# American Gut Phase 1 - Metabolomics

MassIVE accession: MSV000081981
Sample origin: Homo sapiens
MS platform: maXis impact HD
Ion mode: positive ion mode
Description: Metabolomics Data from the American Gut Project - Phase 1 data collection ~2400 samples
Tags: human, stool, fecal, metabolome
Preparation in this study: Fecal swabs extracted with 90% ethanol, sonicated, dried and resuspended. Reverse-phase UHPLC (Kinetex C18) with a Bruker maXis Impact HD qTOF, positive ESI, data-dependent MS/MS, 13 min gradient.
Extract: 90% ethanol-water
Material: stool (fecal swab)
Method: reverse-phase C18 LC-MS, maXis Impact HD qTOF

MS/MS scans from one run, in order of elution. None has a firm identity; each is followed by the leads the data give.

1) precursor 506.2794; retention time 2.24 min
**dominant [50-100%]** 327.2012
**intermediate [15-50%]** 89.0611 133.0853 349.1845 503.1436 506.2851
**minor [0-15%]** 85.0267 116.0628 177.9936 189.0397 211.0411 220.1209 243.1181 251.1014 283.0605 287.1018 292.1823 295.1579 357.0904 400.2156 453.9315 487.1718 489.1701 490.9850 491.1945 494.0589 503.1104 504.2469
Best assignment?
Tentative composition C20H44NO13+. This scan alone may not settle the call.

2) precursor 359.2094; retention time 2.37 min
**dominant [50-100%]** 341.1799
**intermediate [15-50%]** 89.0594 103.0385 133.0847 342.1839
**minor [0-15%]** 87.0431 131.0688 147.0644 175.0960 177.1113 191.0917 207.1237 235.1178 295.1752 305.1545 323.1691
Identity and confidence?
Reads as magnesium adduct ion (MgC17H35O4S+). Estimated probability 0.81.

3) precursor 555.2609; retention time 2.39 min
**dominant [50-100%]** 555.2617 [C22H44NaO14+ (precursor)]
**minor [0-15%]** 205.0913 213.1172 214.1311 327.1356 393.2077 [C16H34NaO9+] 394.2083 395.2169 553.1349 553.1857 553.2814
Annotation?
Tentative composition C22H44NaO14+. Estimated probability 0.70.
Possible structures for C22H44O14 [M+Na]+ (probability): OCCOCCOCCOCCOCCOCCOCCOCCOC1OC(CO)C(O)C(O)C1O (in silico), p=0.15; not listed, p=0.85

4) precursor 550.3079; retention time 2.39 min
**dominant [50-100%]** 371.2252 [C16H35O9+]
**intermediate [15-50%]** 133.0862 [C6H13O3+] 393.2050 437.2307 531.2051 550.3041 [C22H48NO14+ (precursor)]
**minor [0-15%]** 89.0591 [C4H9O2+] 113.9432 127.0238 [C2H7O6+] 177.1084 309.1971 337.0953 [C9H21O13+] 372.2318 438.2401 547.1764 548.1827
Annotation?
Tentative composition C22H48NO14+. Estimated probability 0.59.

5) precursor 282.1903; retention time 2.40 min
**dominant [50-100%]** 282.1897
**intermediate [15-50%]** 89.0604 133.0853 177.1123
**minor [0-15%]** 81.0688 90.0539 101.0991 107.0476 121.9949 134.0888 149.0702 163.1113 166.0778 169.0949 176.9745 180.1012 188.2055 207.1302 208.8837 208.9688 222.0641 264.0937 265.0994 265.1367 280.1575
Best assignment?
Composition C12H28NO6+; not identified further. This scan alone may not settle the call.

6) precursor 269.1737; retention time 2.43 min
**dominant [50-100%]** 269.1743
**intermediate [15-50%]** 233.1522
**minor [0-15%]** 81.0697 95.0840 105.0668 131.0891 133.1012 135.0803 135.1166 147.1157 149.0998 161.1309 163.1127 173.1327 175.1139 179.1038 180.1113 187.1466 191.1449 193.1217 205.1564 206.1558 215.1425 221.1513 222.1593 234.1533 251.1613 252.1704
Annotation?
Composition C15H25O4+; not identified further. This scan alone may not settle the call.

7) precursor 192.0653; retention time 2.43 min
**dominant [50-100%]** 146.0599 [C9H8NO+ loss of CH2O2]
**intermediate [15-50%]** 174.0559 192.0641 [C10H10NO3+ (precursor)]
**minor [0-15%]** 116.9615 131.9800 133.0466 134.0991 146.0281 167.9730
Annotation?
Tentatively (2-oxo-2,3-dihydro-1H-indol-3-yl)acetic acid, O=C(O)CC1C(O)=Nc2ccccc21 (C10H9NO3, [M+H]+). This scan alone may not settle the call. Estimated probability 0.57.
Possible structures for C10H9NO3 [M+H]+ (probability): (2-oxo-2,3-dihydro-1H-indol-3-yl)acetic acid, O=C(O)CC1C(O)=Nc2ccccc21, p=0.57; 5-hydroxyindole-3-acetic acid, O=C(O)Cc1c[nH]c2ccc(O)cc12, p=0.04; not listed, p=0.39

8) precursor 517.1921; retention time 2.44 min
**dominant [50-100%]** 437.2361 [C18H38NaO10+ loss of SO3]
**minor [0-15%]** 96.0537 120.0576 133.0309 [C5H9O2S+] 182.0218 230.0810 231.0837 266.0495 269.2566 270.0280 309.1407 317.1284 320.0948 346.0568 373.2147 380.0825 383.1635 388.2432 413.0839 423.0317 438.0716 438.2332 439.2514 457.1002 463.1147 489.3062 496.2780 498.7487
What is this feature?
Tentative composition C18H38NaO13S+. Another ion of the same compound would help confirm this. Estimated probability 0.67.

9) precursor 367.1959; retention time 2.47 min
**dominant [50-100%]** 89.0599 [C4H9O2+] 133.0852 [C6H13O3+]
**intermediate [15-50%]** 177.1096
**minor [0-15%]** 77.0600 [C3H9O2+] 87.0438 [C4H7O2+] 103.0359 107.0695 [C4H11O3+] 131.0674 147.0622 152.0571 195.1226 [C8H19O5+] 221.1378 [C10H21O5+] 227.0809 234.0503 257.0427 269.0881 272.1295 283.1739 [C12H27O7+ loss of C4H4O2] 327.1985 329.1149 338.0604 347.1273
What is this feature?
C16H31O9+; most likely C16H30O9 as [M+H]+. No structure assigned. Estimated probability 0.81.
Possible structures for C16H30O9 [M+H]+ (probability): O=C1COCCOCCOCCOCCOCCOCCOCCO1 (in silico), p=0.11; not listed, p=0.89

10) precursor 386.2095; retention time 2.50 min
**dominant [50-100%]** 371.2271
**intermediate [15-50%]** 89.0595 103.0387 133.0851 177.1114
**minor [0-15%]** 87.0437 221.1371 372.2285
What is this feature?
Reads as magnesium adduct ion (MgC13H34N2O9+). This scan alone may not settle the call. Estimated probability 0.73.

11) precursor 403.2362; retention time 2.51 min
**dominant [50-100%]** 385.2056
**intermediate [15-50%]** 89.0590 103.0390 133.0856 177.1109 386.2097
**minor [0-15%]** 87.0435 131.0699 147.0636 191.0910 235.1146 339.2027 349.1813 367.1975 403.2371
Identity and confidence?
Reads as magnesium adduct ion (MgC14H36N4O6Na+). Estimated probability 0.73.

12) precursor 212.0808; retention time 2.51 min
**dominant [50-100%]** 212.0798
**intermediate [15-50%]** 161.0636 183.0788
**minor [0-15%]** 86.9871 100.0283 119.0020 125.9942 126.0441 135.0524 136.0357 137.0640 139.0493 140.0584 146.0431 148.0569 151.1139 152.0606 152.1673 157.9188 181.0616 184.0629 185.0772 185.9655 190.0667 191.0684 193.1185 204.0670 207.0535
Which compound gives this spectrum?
Tentative composition C12H10N3O+. This scan alone may not settle the call.

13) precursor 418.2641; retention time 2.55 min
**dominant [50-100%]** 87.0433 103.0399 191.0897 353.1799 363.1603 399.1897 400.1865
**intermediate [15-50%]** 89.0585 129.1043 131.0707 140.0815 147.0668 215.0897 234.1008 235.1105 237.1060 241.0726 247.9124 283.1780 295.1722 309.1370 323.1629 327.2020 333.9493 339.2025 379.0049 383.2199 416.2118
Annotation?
Fragments with one fitting formula: 89.0585 C4H9O2+, 87.0433 C4H7O2+. No confident formula. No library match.

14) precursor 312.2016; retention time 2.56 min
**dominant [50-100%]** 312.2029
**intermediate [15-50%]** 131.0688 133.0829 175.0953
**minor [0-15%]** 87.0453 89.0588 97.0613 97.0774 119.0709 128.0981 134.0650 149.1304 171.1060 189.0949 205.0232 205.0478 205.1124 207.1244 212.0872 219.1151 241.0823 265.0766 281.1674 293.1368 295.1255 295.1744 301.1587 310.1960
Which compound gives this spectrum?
Mass differences fit NH3 to 295.1744. Fragments with one fitting formula: 89.0588 C4H9O2+. No confident formula. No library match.

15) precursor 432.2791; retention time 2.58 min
**dominant [50-100%]** 415.2533 [C18H39O10+ loss of NH3]
**intermediate [15-50%]** 89.0596 [C4H9O2+ (piece *CCOCCO)] 133.0848 [C6H13O3+ (piece *CCOCCOCCO)] 177.1110 416.2576 432.2805 [C18H42NO10+ (precursor)]
**minor [0-15%]** 221.1377 [C10H21O5+ (piece *CCOCCOCCOCCOCCO)] 371.2289
Annotation?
[M+NH4]+ of C18H38O10, probably Nonaethylene glycol, OCCOCCOCCOCCOCCOCCOCCOCCOCCO. Estimated probability 0.87.
Possible structures for C18H38O10 [M+NH4]+ (probability): Nonaethylene glycol, OCCOCCOCCOCCOCCOCCOCCOCCOCCO, p=0.87; not listed, p=0.13
